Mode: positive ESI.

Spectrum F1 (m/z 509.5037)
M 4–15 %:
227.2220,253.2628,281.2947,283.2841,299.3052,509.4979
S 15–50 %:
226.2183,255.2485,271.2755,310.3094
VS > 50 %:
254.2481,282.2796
Tentatively N-[2-(tetradecanoylamino)ethyl]hexadecanamide, CCCCCCCCCCCCCCCC(=O)NCCNC(=O)CCCCCCCCCCCCC or a related isomer (C32H64N2O2, [M+H]+). Retention time: 10.6 min.
Ranked candidates for C32H64N2O2 [M+H]+: 0.50 N-[2-(tetradecanoylamino)ethyl]hexadecanamide, CCCCCCCCCCCCCCCC(=O)NCCNC(=O)CCCCCCCCCCCCC; 0.50 not listed
Fragment ions: 509.4979 = precursor; 310.3094 = C20H40NO+; 299.3052 = C18H39N2O+; 282.2796 = C18H36NO+; 281.2947 = C18H37N2+; 254.2481 = C16H32NO+; 253.2628 = C16H33N2+

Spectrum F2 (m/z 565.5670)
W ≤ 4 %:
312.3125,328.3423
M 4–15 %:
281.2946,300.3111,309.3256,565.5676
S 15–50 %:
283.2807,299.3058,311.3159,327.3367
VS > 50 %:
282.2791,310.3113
[M+H]+ of C36H72N2O2; probably N-[2-(hexadecanoylamino)ethyl]octadecanamide, CCCCCCCCCCCCCCCCCC(=O)NCCNC(=O)CCCCCCCCCCCCCCC or a near isomer. Retention time: 9.5 min.
Ranked candidates for C36H72N2O2 [M+H]+: 0.73 N-[2-(hexadecanoylamino)ethyl]octadecanamide, CCCCCCCCCCCCCCCCCC(=O)NCCNC(=O)CCCCCCCCCCCCCCC; 0.27 not listed
Fragment ions: 565.5676 = precursor; 327.3367 = C20H43N2O+; 310.3113 = C20H40NO+; 309.3256 = C20H41N2+; 299.3058 = C18H39N2O+; 282.2791 = C18H36NO+; 281.2946 = C18H37N2+

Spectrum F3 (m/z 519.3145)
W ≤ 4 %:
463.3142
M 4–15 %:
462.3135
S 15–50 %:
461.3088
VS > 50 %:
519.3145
[M+Na]+ of C24H48O10; best candidate, uncertain: CCCCCCCCOCCOCCOCCOCCOCCOCCOCCOCC(=O)O. Retention time: 5.9 min.
Ranked candidates for C24H48O10 [M+Na]+: 0.60 CCCCCCCCOCCOCCOCCOCCOCCOCCOCCOCC(=O)O; 0.40 not listed

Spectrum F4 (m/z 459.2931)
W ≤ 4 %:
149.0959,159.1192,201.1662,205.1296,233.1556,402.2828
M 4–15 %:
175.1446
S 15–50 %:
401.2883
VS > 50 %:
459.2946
Tentative composition C22H44NaO8+. Retention time: 6.7 min.
Ranked candidates for C22H44O8 [M+Na]+: 0.45 CCCCCCCCCCOCCOCCOCCOCCOCCOCC(=O)O; 0.55 not listed
Fragment ions: 459.2946 = precursor; 149.0959 = C10H13O+

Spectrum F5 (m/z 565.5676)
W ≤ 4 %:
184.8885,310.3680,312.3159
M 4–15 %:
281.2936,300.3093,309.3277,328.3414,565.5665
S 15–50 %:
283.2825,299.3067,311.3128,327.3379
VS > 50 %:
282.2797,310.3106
[M+H]+ of C36H72N2O2; probably N-[2-(hexadecanoylamino)ethyl]octadecanamide, CCCCCCCCCCCCCCCCCC(=O)NCCNC(=O)CCCCCCCCCCCCCCC or a near isomer. Retention time: 9.6 min.
Ranked candidates for C36H72N2O2 [M+H]+: 0.73 N-[2-(hexadecanoylamino)ethyl]octadecanamide, CCCCCCCCCCCCCCCCCC(=O)NCCNC(=O)CCCCCCCCCCCCCCC; 0.27 not listed
Fragment ions: 565.5665 = precursor; 327.3379 = C20H43N2O+; 310.3106 = C20H40NO+; 299.3067 = C18H39N2O+; 282.2797 = C18H36NO+; 281.2936 = C18H37N2+

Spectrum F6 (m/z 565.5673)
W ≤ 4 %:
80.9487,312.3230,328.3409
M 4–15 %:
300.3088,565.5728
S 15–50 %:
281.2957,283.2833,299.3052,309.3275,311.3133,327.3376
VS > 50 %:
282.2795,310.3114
[M+H]+ of C36H72N2O2; probably N-[2-(hexadecanoylamino)ethyl]octadecanamide, CCCCCCCCCCCCCCCCCC(=O)NCCNC(=O)CCCCCCCCCCCCCCC or a near isomer. Retention time: 9.6 min.
Ranked candidates for C36H72N2O2 [M+H]+: 0.73 N-[2-(hexadecanoylamino)ethyl]octadecanamide, CCCCCCCCCCCCCCCCCC(=O)NCCNC(=O)CCCCCCCCCCCCCCC; 0.27 not listed
Fragment ions: 327.3376 = C20H43N2O+; 310.3114 = C20H40NO+; 309.3275 = C20H41N2+; 299.3052 = C18H39N2O+; 282.2795 = C18H36NO+; 281.2957 = C18H37N2+

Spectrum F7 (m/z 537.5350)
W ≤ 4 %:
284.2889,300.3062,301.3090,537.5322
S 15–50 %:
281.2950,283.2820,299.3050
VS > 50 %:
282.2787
Tentatively N-[2-(hexadecanoylamino)ethyl]hexadecanamide, CCCCCCCCCCCCCCCC(=O)NCCNC(=O)CCCCCCCCCCCCCCC or a related isomer (C34H68N2O2, [M+H]+). Class: Fatty Acyls. Retention time: 11.4 min.
Ranked candidates for C34H68N2O2 [M+H]+: 0.68 N-[2-(hexadecanoylamino)ethyl]hexadecanamide, CCCCCCCCCCCCCCCC(=O)NCCNC(=O)CCCCCCCCCCCCCCC; 0.32 not listed
Fragment ions: 537.5322 = precursor; 299.3050 = C18H39N2O+; 282.2787 = C18H36NO+; 281.2950 = C18H37N2+

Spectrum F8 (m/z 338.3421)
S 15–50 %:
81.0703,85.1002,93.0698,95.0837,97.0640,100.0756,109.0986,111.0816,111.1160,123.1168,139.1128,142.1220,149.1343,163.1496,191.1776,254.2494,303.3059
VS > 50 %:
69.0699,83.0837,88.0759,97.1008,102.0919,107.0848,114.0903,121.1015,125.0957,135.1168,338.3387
Ion C22H44NO+, likely [M+H]+ of C22H43NO; structure open. Retention time: 9.8 min.
Fragment ions: 338.3387 = precursor; 142.1220 = C8H16NO+; 135.1168 = C10H15+; 125.0957 = C8H13O+; 123.1168 = C9H15+; 121.1015 = C9H13+; 114.0903 = C6H12NO+; 111.1160 = C8H15+; 107.0848 = C8H11+; 102.0919 = C5H12NO+; 100.0756 = C5H10NO+; 97.1008 = C7H13+; 97.0640 = C6H9O+; 93.0698 = C7H9+; 88.0759 = C4H10NO+; 85.1002 = C6H13+; 81.0703 = C6H9+; 69.0699 = C5H9+

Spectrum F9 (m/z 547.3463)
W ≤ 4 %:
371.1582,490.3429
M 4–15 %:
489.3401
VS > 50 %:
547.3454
Ion C26H52NaO10+, likely [M+Na]+ of C26H52O10; structure open. This scan alone may not settle the call. Retention time: 6.7 min.
Ranked candidates for C26H52O10 [M+Na]+: 0.33 CCCCCCCCCCOCCOCCOCCOCCOCCOCCOCCOCC(=O)O; 0.67 not listed

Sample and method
Organism or sample type: Mus musculus
Acquired on: maXis
Preparation in this study: Extraction with 50% MeOH containing sulfamethazine, resuspended in 50% MeOH; C18 reversed-phase UHPLC, Bruker maXis Impact, positive mode LC-MS/MS.
Latitude and longitude as deposited: 34.15 N, 118.14 W
Material: fecal pellet
Extract: 50% methanol
Time: post-injection day 9
Method: C18 UHPLC maXis positive
Treatment: DREADD stimulation
Genotype: TH-Cre
Title: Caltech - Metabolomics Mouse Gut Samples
Tags: mouse, fecal, cecum
